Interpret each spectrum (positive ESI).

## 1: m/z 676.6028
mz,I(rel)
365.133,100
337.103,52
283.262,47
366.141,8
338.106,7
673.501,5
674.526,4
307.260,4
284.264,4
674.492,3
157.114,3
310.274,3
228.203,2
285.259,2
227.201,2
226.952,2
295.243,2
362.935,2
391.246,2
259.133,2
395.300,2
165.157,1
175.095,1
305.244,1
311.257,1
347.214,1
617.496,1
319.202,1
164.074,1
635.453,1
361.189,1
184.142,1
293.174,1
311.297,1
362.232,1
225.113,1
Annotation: Best ion formula, uncertain: C39H82NO7+. Retention time: 722 s.

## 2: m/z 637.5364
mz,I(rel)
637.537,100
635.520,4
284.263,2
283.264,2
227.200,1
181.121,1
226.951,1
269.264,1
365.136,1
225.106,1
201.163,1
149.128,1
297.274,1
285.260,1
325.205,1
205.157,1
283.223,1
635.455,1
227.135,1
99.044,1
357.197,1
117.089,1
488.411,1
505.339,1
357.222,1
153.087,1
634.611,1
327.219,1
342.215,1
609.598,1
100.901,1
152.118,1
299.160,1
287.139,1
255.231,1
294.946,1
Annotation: Best ion formula, uncertain: C39H73O6+. This scan alone may not settle the call. Retention time: 729 s.

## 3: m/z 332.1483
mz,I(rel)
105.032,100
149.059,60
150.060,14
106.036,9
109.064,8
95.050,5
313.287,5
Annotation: The ion is C18H22NO5+. This scan alone may not settle the call. Retention time: 732 s.

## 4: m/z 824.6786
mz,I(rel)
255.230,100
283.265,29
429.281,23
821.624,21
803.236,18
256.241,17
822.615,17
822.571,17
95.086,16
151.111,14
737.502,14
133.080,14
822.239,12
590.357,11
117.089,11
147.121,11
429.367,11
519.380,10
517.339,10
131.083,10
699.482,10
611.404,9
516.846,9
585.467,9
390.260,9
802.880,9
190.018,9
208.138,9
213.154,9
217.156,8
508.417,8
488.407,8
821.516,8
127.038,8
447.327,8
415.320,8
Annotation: Best ion formula, uncertain: C52H90NO6+. This scan alone may not settle the call. Retention time: 737 s.

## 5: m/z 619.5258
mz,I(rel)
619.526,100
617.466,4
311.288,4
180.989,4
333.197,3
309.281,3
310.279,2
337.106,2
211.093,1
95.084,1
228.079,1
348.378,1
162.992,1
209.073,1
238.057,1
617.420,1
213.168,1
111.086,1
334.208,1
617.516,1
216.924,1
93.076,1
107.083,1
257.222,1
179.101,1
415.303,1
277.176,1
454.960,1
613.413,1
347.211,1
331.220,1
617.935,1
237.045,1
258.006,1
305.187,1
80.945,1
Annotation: Best ion formula, uncertain: C39H71O5+. This scan alone may not settle the call. Retention time: 737 s.

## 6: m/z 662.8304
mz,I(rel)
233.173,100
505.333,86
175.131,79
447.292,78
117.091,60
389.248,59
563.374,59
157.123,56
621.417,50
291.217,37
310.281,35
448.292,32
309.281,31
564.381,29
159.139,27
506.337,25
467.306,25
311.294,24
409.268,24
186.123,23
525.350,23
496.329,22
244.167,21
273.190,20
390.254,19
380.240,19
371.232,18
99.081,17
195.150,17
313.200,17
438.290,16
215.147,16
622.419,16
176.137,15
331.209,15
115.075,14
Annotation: Fragments with one fitting formula: 157.123 C9H17O2+, 117.091 C6H13O2+, 115.075 C6H11O2+, 99.081 C6H11O+. Retention time: 740 s.

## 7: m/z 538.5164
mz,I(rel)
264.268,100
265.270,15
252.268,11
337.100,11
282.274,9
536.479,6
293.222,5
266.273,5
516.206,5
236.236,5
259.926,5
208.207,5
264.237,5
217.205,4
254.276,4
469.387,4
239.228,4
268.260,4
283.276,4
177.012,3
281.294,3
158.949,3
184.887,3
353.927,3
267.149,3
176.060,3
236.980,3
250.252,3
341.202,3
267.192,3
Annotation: Likely the lipid Cer 34:1;O2 (C34H67NO3, [M+H]+). This scan alone may not settle the call. Estimated probability 0.72. Retention time: 750 s.

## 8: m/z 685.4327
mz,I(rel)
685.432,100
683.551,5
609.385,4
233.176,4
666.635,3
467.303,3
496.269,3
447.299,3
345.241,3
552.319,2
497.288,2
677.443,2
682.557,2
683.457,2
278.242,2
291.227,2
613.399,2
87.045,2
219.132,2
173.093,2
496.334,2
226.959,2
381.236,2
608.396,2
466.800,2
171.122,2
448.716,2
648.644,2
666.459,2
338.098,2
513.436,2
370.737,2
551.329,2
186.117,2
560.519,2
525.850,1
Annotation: The ion is C42H63NaO4P+. This ion alone may not settle the call. Retention time: 753 s.

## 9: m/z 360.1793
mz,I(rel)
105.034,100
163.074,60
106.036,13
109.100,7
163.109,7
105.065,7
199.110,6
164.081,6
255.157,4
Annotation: Best ion formula, uncertain: C20H26NO5+. The call may need more than this one scan. Estimated probability 0.69. Retention time: 754 s.
Structure candidates for C20H22O5 [M+NH4]+, most likely first: Di(propylene glycol) dibenzoate, CC(COCC(C)OC(=O)c1ccccc1)OC(=O)c1ccccc1 (38%); 3-(3-benzoyloxypropoxy)propyl benzoate, O=C(OCCCOCCCOC(=O)c1ccccc1)c1ccccc1 (7%); 2-(2-benzoyloxypropoxy)propyl benzoate, CC(COC(=O)c1ccccc1)OCC(C)OC(=O)c1ccccc1 (7%); other (48%)

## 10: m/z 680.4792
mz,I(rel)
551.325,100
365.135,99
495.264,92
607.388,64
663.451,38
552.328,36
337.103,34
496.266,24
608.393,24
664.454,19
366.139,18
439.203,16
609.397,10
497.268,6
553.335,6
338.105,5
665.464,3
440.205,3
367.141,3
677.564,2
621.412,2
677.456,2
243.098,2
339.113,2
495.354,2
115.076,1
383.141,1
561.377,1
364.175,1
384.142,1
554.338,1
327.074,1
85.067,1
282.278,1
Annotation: Losses from the precursor: NH3 to 663.451. Likely Tris(2,4-di-tert-butylphenyl)phosphate, CC(C)(C)c1ccc(OP(=O)(Oc2ccc(C(C)(C)C)cc2C(C)(C)C)Oc2ccc(C(C)(C)C)cc2C(C)(C)C)c(C(C)(C)C)c1 (C42H63O4P, [M+NH4]+). Class: Organic phosphoric acids and derivatives. This scan alone may not settle the call. Estimated probability 0.75. Retention time: 756 s.
Structure candidates for C42H63O4P [M+NH4]+, most likely first: Tris(2,4-di-tert-butylphenyl)phosphate, CC(C)(C)c1ccc(OP(=O)(Oc2ccc(C(C)(C)C)cc2C(C)(C)C)Oc2ccc(C(C)(C)C)cc2C(C)(C)C)c(C(C)(C)C)c1 (75%); other (25%)

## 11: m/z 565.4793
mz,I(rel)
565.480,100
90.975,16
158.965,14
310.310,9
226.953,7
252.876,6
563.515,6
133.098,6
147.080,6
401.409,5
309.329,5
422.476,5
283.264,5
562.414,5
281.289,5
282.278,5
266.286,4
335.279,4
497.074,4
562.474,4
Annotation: Best ion formula, uncertain: C33H66NaO5+. This ion alone may not settle the call. Retention time: 762 s.

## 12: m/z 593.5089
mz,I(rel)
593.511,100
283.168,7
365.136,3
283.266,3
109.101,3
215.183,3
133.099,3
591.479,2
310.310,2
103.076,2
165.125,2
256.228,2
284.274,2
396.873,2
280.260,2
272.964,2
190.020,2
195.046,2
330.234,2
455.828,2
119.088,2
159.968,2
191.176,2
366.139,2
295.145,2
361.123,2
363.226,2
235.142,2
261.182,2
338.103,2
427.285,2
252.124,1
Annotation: Fragments with one fitting formula: 109.101 C8H13+, 103.076 C5H11O2+. Retention time: 767 s.

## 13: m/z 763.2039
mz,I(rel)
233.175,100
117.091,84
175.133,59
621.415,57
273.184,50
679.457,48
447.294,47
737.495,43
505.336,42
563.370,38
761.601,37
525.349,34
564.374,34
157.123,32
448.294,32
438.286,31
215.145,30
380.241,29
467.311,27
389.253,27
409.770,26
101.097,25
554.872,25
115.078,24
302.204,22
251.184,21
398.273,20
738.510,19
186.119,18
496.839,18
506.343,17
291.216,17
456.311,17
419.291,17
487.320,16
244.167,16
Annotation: Fragments with one fitting formula: 117.091 C6H13O2+, 101.097 C6H13O+. Retention time: 783 s.

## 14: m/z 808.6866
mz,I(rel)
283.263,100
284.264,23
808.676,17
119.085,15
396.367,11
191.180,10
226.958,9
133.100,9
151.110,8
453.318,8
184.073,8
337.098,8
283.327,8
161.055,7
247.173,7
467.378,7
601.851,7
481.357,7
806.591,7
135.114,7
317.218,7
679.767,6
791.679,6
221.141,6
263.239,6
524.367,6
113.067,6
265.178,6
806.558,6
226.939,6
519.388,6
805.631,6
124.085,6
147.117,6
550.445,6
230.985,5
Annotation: [M+NH4]+ of C45H90O10; a weak lead is CCCCCCCCCCCCCCCC(=O)OCCOCCOCCOCCOCCOCCOCCOCCOCCCCCCCCCCCCC or something close to it. This scan alone may not settle the call. Estimated probability 0.70. Retention time: 785 s.
Structure candidates for C45H90O10 [M+NH4]+, most likely first: CCCCCCCCCCCCCCCC(=O)OCCOCCOCCOCCOCCOCCOCCOCCOCCCCCCCCCCCCC (70%); other (30%)

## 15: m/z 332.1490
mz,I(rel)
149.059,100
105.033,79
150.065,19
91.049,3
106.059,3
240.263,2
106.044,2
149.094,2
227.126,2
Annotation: [M+NH4]+ of C18H18O5; probably Diethylene glycol dibenzoate, O=C(OCCOCCOC(=O)c1ccccc1)c1ccccc1 or a near isomer. Class: Benzene and substituted derivatives. Estimated probability 0.87. Retention time: 785 s.
Structure candidates for C18H18O5 [M+NH4]+, most likely first: Diethylene glycol dibenzoate, O=C(OCCOCCOC(=O)c1ccccc1)c1ccccc1 (48%); other (52%)

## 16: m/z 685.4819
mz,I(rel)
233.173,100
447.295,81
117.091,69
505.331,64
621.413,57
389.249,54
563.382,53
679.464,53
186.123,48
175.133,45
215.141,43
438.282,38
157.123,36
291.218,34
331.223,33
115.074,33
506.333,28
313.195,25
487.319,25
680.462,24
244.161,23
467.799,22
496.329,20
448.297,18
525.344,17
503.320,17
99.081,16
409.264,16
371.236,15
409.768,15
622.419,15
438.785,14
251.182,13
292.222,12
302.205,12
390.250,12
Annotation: Fragments with one fitting formula: 117.091 C6H13O2+, 99.081 C6H11O+. Retention time: 789 s.

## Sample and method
Organism or sample type: Homo sapiens
Acquired on: maXis
Study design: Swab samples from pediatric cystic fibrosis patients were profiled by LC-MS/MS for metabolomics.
Clinical group: pediatric cystic fibrosis
Method: maXis LC-MS/MS
Data set: Pediatric CF samples
